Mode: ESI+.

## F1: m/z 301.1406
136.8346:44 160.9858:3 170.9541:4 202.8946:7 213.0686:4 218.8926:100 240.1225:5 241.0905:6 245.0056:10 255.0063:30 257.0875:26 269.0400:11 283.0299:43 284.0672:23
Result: Best ion formula, uncertain: C16H22NaO4+. This ion alone may not settle the call. Some main peaks are unassigned, so the spectrum may be mixed. RT 157 s.

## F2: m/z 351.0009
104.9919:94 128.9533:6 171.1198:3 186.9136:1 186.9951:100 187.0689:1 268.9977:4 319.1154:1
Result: Likely salt cluster ion: C8H12O8Na5+. (p = 0.97). RT 159 s.

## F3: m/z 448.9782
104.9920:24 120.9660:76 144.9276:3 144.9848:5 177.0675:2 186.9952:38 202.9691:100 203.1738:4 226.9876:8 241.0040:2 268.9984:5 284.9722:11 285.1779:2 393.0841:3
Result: Reads as inorganic or metal-containing ion. (p = 0.80). RT 164 s.

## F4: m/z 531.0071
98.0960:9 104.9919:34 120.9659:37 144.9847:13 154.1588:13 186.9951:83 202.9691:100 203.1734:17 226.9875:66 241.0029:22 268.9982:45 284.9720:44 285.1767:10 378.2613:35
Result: Fragments with one fitting formula: 154.1588 C10H20N+, 98.0960 C6H12N+. RT 168 s.

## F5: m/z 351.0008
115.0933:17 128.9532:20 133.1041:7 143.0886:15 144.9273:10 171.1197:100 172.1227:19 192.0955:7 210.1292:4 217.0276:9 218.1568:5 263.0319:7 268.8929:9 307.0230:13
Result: Likely salt cluster ion: C8H12O8Na5+. This scan alone may not settle the call. (p = 0.95). RT 173 s.

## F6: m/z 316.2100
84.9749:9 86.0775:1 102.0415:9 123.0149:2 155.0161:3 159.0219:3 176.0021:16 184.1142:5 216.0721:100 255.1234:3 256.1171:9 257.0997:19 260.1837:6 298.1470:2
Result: Best ion formula, uncertain: C16H30NO5+. This scan alone may not settle the call. Some main peaks are unassigned, so the spectrum may be mixed. RT 189 s.

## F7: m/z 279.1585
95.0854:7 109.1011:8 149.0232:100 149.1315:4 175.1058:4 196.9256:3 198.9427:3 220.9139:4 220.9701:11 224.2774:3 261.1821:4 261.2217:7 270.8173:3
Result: Ion C16H23O4+, likely [M+H]+ of C16H22O4; structure open. (p = 0.93). RT 192 s.
Ranked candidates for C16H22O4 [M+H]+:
- 0.30 Dibutyl phthalate, CCCCOC(=O)c1ccccc1C(=O)OCCCC
- 0.11 Diisobutyl phthalate, CC(C)COC(=O)c1ccccc1C(=O)OCC(C)C
- 0.08 MEHP, CCCCC(CC)COC(=O)c1ccccc1C(=O)O
- 0.05 Octyl hydrogen phthalate, CCCCCCCCOC(=O)c1ccccc1C(=O)O
- 0.46 other
Annotated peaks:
- 149.0232 = C8H5O3+
- 109.1011 = C8H13+
- 95.0854 = C7H11+

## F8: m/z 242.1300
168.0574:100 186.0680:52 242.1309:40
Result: [M+H]+ of C13H20ClNO, probably threo-Dihydrobupropion, CC(NC(C)(C)C)C(O)c1cccc(Cl)c1. Class: Benzene and substituted derivatives. (p = 0.74). RT 202 s.
Ranked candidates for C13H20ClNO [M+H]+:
- 0.74 threo-Dihydrobupropion, CC(NC(C)(C)C)C(O)c1cccc(Cl)c1
- 0.03 2-[tert-butyl(methyl)amino]-1-(2-chlorophenyl)ethanol, CN(CC(O)c1ccccc1Cl)C(C)(C)C (in silico)
- 0.23 other
Annotated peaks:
- 242.1309 = C13H21ClNO+ precursor
- 186.0680 = C9H13ClNO+
- 168.0574 = C9H11ClN+

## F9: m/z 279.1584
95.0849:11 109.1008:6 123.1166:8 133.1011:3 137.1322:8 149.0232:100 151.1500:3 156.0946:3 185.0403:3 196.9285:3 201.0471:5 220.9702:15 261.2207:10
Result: Ion C16H23O4+, likely [M+H]+ of C16H22O4; structure open. Class: Benzene and substituted derivatives. (p = 0.92). RT 204 s.
Ranked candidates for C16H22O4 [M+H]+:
- 0.30 Dibutyl phthalate, CCCCOC(=O)c1ccccc1C(=O)OCCCC
- 0.11 Diisobutyl phthalate, CC(C)COC(=O)c1ccccc1C(=O)OCC(C)C
- 0.08 MEHP, CCCCC(CC)COC(=O)c1ccccc1C(=O)O
- 0.05 Octyl hydrogen phthalate, CCCCCCCCOC(=O)c1ccccc1C(=O)O
- 0.46 other
Annotated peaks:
- 149.0232 = C8H5O3+
- 137.1322 = C10H17+
- 123.1166 = C9H15+
- 109.1008 = C8H13+
- 95.0849 = C7H11+

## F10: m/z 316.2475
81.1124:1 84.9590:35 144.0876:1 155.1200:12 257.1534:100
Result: Best ion formula, uncertain: C17H34NO4+. Some main peaks are unassigned, so the spectrum may be mixed. RT 207 s.

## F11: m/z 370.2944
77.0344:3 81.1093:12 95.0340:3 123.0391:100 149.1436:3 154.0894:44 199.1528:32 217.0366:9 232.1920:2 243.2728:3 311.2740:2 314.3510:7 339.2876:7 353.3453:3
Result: Best ion formula, uncertain: C21H40NO4+. This scan alone may not settle the call. Some main peaks are unassigned, so the spectrum may be mixed. RT 220 s.

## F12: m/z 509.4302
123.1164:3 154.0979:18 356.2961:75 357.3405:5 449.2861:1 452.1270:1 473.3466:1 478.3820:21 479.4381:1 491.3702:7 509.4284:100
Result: Best ion formula, uncertain: C30H57N2O4+. This scan alone may not settle the call. RT 221 s.

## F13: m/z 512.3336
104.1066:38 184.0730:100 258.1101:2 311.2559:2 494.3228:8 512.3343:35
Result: A weak lead: LPC 16:0;O, C24H50NO8P, [M+H]+. (p = 0.99). RT 223 s.
Annotated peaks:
- 512.3343 = C24H51NO8P+ precursor
- 494.3228 = C24H49NO7P+
- 184.0730 = C5H15NO4P+
- 104.1066 = C5H14NO+

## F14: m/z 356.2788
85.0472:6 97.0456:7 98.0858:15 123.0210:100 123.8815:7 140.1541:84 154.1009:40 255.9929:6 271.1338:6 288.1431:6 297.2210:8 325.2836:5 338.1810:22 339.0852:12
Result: Best ion formula, uncertain: C20H38NO4+. This scan alone may not settle the call. Some main peaks are unassigned, so the spectrum may be mixed. RT 228 s.

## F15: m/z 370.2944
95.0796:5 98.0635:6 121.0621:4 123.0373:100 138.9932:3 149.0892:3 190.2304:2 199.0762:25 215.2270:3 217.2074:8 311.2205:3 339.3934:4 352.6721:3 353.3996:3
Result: Best ion formula, uncertain: C21H40NO4+. This scan alone may not settle the call. RT 232 s.

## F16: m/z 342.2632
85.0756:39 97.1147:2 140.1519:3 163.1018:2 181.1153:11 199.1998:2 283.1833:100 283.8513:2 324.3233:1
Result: Composition C19H36NO4+; not identified further. This scan alone may not settle the call. Some main peaks are unassigned, so the spectrum may be mixed. RT 234 s.

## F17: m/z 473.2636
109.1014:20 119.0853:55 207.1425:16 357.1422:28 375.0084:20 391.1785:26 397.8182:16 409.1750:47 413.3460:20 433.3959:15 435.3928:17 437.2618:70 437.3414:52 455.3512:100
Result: Fragments with one fitting formula: 119.0853 C9H11+, 109.1014 C8H13+. RT 234 s.

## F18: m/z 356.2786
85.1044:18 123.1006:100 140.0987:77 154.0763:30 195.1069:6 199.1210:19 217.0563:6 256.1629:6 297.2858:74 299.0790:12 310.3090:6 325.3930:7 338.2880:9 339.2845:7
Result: Best ion formula, uncertain: C20H38NO4+. This scan alone may not settle the call. Some main peaks are unassigned, so the spectrum may be mixed. RT 238 s.

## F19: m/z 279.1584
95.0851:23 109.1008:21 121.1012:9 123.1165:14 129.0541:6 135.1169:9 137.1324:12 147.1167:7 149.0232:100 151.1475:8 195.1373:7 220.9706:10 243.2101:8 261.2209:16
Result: Ion C16H23O4+, likely [M+H]+ of C16H22O4; structure open. Class: Benzene and substituted derivatives. This scan alone may not settle the call. (p = 0.89). RT 238 s.
Ranked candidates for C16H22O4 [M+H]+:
- 0.10 Dibutyl phthalate, CCCCOC(=O)c1ccccc1C(=O)OCCCC
- 0.03 Diisobutyl phthalate, CC(C)COC(=O)c1ccccc1C(=O)OCC(C)C
- 0.87 other
Annotated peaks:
- 195.1373 = C12H19O2+
- 151.1475 = C11H19+
- 149.0232 = C8H5O3+
- 147.1167 = C11H15+
- 137.1324 = C10H17+
- 135.1169 = C10H15+
- 129.0541 = C6H9O3+
- 123.1165 = C9H15+
- 121.1012 = C9H13+
- 109.1008 = C8H13+
- 95.0851 = C7H11+

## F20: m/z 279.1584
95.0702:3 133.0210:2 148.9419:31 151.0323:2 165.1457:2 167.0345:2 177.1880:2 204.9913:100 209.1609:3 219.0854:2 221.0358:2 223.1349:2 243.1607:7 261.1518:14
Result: Composition C16H23O4+; not identified further. This scan alone may not settle the call. Some main peaks are unassigned, so the spectrum may be mixed. RT 239 s.

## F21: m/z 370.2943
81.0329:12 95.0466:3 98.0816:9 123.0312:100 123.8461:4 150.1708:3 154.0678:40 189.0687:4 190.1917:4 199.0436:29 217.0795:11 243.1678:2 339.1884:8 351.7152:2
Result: Best ion formula, uncertain: C21H40NO4+. (p = 0.60). RT 244 s.
Annotated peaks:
- 123.0312 = C6H5NO2+•
- 81.0329 = C5H5O+

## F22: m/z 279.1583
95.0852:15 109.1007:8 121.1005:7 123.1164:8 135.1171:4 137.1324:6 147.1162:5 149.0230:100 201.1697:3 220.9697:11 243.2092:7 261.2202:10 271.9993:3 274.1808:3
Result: Ion C16H23O4+, likely [M+H]+ of C16H22O4; structure open. (p = 0.95). RT 250 s.
Ranked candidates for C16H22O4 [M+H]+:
- 0.30 Dibutyl phthalate, CCCCOC(=O)c1ccccc1C(=O)OCCCC
- 0.07 Diisobutyl phthalate, CC(C)COC(=O)c1ccccc1C(=O)OCC(C)C
- 0.05 MEHP, CCCCC(CC)COC(=O)c1ccccc1C(=O)O
- 0.58 other
Annotated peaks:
- 149.0230 = C8H5O3+
- 147.1162 = C11H15+
- 137.1324 = C10H17+
- 123.1164 = C9H15+
- 121.1005 = C9H13+
- 109.1007 = C8H13+
- 95.0852 = C7H11+

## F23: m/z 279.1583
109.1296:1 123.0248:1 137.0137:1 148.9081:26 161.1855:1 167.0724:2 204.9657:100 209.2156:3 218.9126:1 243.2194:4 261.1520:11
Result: Composition C16H23O4+; not identified further. This scan alone may not settle the call. Some main peaks are unassigned, so the spectrum may be mixed. RT 251 s.

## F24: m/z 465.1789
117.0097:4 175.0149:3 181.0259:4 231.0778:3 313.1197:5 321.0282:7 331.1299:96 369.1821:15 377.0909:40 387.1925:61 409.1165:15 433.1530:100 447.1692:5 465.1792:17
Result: Mass differences fit CH4O to 433.1530, C4H8 to 409.1165. RT 255 s.

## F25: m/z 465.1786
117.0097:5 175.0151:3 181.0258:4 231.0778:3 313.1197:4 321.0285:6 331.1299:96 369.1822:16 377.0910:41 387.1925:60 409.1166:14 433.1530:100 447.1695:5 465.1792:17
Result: Mass differences fit CH4O to 433.1530, C4H8 to 409.1166. Tentative formulas, best first: C20H35O8P2+ (100% of fragment height). The first would be C20H34O8P2 as [M+H]+. If C20H35O8P2+: fragment formulas: 447.1695 C20H33O7P2+, 433.1530 C19H31O7P2+, 409.1166 C16H27O8P2+, 377.0910 C15H23O7P2+, 369.1822 C19H30O5P+, 321.0285 C11H15O7P2+, 313.1197 C15H22O5P+, 181.0258 C5H10O5P+. RT 266 s.

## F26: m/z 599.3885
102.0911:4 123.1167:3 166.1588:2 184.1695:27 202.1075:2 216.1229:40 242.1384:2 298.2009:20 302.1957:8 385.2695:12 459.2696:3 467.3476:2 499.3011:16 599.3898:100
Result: Fragments with one fitting formula: 166.1588 C11H20N+, 123.1167 C9H15+. Tentative formulas, best first: C31H55N2O9+ (100% of fragment height). RT 266 s.

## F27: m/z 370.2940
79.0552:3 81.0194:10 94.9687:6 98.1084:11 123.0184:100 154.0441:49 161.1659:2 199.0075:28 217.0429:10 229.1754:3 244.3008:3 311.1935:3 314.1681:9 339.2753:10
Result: Best ion formula, uncertain: C21H40NO4+. This scan alone may not settle the call. Some main peaks are unassigned, so the spectrum may be mixed. RT 274 s.

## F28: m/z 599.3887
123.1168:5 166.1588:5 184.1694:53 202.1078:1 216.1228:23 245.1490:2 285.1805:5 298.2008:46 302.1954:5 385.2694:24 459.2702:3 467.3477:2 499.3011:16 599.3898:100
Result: Fragments with one fitting formula: 166.1588 C11H20N+, 123.1168 C9H15+. Tentative formulas, best first: C31H55N2O9+ (98% of fragment height). RT 275 s.

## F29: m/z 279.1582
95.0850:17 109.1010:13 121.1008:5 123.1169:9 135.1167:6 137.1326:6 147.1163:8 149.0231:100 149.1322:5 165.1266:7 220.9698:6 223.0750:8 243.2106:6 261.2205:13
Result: Ion C16H23O4+, likely [M+H]+ of C16H22O4; structure open. Class: Benzene and substituted derivatives. This scan alone may not settle the call. (p = 0.82). RT 276 s.
Ranked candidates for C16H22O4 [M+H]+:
- 0.09 Dibutyl phthalate, CCCCOC(=O)c1ccccc1C(=O)OCCCC
- 0.03 Diisobutyl phthalate, CC(C)COC(=O)c1ccccc1C(=O)OCC(C)C
- 0.88 other
Annotated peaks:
- 165.1266 = C11H17O+
- 149.1322 = C11H17+
- 149.0231 = C8H5O3+
- 147.1163 = C11H15+
- 137.1326 = C10H17+
- 135.1167 = C10H15+
- 123.1169 = C9H15+
- 121.1008 = C9H13+
- 109.1010 = C8H13+
- 95.0850 = C7H11+

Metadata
Organism: Homo sapiens
Acquired on: LTQ Velos ETD
Clinical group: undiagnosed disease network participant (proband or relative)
Material: blood plasma
Method: LC-MS/MS lipidomics, positive mode
Data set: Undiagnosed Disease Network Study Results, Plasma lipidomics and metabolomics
